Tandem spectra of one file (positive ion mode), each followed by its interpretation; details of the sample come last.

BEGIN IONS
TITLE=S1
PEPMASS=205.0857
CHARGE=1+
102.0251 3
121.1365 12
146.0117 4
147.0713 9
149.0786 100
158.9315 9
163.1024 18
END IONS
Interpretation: Best ion formula, uncertain: C12H13O3+. A better scan would help confirm this. Some main peaks are unassigned, so the spectrum may be mixed. Elutes at 1.7 min.

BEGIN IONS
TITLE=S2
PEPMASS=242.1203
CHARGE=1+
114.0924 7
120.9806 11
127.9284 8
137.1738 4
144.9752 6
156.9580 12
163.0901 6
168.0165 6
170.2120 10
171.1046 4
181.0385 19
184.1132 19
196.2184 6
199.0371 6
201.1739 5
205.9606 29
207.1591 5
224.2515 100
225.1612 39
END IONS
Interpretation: Best ion formula, uncertain: C12H20NO2S+. A better scan would help confirm this. Some main peaks are unassigned, so the spectrum may be mixed. Elutes at 1.7 min.

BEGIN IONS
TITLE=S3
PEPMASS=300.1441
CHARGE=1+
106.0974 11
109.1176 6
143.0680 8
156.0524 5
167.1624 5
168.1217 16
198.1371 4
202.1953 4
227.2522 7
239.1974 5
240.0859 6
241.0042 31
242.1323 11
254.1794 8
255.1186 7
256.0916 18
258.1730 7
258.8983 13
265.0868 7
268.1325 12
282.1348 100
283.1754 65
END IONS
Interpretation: Precursor loses H2O to 282.1348. By mass alone: 106.0974 C3H12N3O+. No confident formula. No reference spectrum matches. Elutes at 2.2 min.

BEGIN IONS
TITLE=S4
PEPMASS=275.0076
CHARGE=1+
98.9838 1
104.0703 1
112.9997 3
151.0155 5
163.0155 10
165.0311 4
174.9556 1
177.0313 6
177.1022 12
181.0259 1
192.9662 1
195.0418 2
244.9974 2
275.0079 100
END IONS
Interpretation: Precursor loses CH2O to 244.9974, HPO3 to 195.0418, H3PO4 to 177.0313. No confident formula. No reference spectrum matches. Elutes at 2.3 min.

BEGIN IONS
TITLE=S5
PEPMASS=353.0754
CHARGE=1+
101.0594 4
127.0153 100 C2H8O4P+
179.0467 16 C6H12O4P+
197.0573 18 C6H14O5P+
227.0679 83 C7H16O6P+
END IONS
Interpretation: C9H23O10P2+; most likely C9H22O10P2 as [M+H]+. No structure assigned. Elutes at 2.3 min.
Ranked candidates for C9H22O10P2 [M+H]+: COP(=O)(OC)OCC(CO)(CO)COP(=O)(OC)OC (in silico) (0.18) | not listed (0.82)

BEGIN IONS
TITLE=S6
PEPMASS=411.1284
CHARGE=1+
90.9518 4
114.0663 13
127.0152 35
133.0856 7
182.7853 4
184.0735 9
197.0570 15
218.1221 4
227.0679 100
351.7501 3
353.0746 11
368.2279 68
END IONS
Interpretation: By mass alone: 133.0856 C6H13O3+, 114.0663 C4H8N3O+. No confident formula. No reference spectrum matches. Elutes at 2.4 min.

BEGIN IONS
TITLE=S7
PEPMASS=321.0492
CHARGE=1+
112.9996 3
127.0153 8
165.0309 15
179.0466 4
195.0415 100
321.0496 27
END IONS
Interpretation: Ranked ion formulas (unconfirmed): C8H19O9P2+ (score 0.78, explains 100%); C14H15ClNaO5+ (score 0.16, explains 100%). The first would be C8H18O9P2 as [M+H]+. Under C8H19O9P2+: assigned ions: 195.0415 C6H12O5P+, 165.0309 C5H10O4P+, 127.0153 C2H8O4P+. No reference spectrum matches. Elutes at 2.4 min.

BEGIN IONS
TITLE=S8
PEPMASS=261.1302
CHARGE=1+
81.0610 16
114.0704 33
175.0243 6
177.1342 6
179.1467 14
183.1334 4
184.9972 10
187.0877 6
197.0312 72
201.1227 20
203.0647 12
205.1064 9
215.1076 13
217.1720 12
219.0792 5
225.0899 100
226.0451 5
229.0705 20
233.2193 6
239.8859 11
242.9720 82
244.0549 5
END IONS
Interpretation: The ion is C10H22NaO6+. Another ion of the same compound would help confirm this. Some main peaks are unassigned, so the spectrum may be mixed. Elutes at 2.4 min.

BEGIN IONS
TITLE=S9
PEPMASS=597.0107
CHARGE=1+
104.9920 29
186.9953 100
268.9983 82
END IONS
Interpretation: Likely salt cluster ion: C14H21O14Na8+. Elutes at 2.5 min.

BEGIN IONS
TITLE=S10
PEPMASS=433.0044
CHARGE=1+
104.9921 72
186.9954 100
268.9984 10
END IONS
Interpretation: Likely salt cluster ion: C10H15O10Na6+. Elutes at 2.5 min.

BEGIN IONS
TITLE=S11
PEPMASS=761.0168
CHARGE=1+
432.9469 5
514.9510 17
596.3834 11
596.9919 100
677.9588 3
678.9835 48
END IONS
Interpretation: Likely salt cluster ion: C18H27O18Na10+. A better scan would help confirm this. Elutes at 2.7 min.

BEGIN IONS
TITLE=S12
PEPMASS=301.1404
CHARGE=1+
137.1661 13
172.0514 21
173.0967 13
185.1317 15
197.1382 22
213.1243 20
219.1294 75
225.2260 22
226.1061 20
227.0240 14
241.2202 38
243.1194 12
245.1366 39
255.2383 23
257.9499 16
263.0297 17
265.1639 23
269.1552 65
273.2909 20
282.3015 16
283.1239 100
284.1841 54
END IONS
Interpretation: Best ion formula, uncertain: C16H22NaO4+. A better scan would help confirm this. Elutes at 2.7 min.

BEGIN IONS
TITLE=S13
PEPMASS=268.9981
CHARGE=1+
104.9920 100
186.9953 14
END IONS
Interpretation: Likely salt cluster ion: C6H9O6Na4+. Elutes at 2.8 min.

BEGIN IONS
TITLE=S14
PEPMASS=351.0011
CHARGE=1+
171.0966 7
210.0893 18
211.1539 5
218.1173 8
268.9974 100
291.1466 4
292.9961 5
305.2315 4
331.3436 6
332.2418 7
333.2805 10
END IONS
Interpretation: Likely salt cluster ion: C8H12O8Na5+. A better scan would help confirm this. Elutes at 2.8 min.

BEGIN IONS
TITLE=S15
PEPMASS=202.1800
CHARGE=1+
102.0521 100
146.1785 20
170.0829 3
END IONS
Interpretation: Best ion formula, uncertain: C11H24NO2+. Some main peaks are unassigned, so the spectrum may be mixed. Elutes at 2.8 min.

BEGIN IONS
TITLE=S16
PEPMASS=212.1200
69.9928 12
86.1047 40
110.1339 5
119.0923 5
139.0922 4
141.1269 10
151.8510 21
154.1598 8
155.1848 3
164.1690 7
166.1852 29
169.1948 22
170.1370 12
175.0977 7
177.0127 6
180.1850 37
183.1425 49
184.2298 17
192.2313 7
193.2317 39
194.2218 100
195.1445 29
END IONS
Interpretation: No confident formula. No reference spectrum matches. Elutes at 2.9 min.

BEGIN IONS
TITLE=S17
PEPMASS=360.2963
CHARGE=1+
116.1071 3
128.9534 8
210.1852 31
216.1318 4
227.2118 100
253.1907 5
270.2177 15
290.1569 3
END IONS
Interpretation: No confident formula. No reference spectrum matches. Elutes at 2.9 min.

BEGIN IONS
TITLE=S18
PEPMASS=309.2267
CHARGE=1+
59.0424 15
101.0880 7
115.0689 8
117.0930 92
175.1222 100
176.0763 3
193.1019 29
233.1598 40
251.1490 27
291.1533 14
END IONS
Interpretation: The ion is C15H33O6+. A better scan would help confirm this. Some main peaks are unassigned, so the spectrum may be mixed. Elutes at 3.0 min.

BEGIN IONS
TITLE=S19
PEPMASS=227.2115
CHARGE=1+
210.1850 100 C13H24NO+ (NH3 lost)
227.2112 15 C13H27N2O+ (precursor)
END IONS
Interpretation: C13H27N2O+; most likely C13H26N2O as [M+H]+. No structure assigned. Elutes at 3.0 min.
Ranked candidates for C13H26N2O [M+H]+: CC1(C)CC2(CCCN(CCN)C2)CCO1 (0.11) | not listed (0.89)

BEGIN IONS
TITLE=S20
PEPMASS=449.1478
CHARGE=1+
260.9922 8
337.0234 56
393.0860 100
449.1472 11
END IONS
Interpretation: Precursor loses C4H8 to 393.0860. Ranked ion formulas (unconfirmed): C19H31O8P2+ (score 0.49, explains 100%); C24H27NaO5P+ (score 0.11, explains 100%). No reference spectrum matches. Elutes at 3.1 min.

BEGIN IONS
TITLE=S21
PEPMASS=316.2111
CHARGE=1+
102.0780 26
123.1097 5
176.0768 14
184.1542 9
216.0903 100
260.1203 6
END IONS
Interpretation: The ion is C16H30NO5+. A better scan would help confirm this. Some main peaks are unassigned, so the spectrum may be mixed. Elutes at 3.1 min.

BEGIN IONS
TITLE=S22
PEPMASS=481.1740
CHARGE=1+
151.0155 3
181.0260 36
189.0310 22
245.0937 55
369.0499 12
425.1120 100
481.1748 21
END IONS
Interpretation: Precursor loses C4H8 to 425.1120. Ranked ion formulas (unconfirmed): C20H35O9P2+ (score 0.48, explains 100%); C25H31NaO6P+ (score 0.23, explains 100%). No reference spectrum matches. Elutes at 3.1 min.

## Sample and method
MS platform: LTQ Velos ETD
Method: LC-MS/MS lipidomics, positive mode
Run type: pooled QC
Data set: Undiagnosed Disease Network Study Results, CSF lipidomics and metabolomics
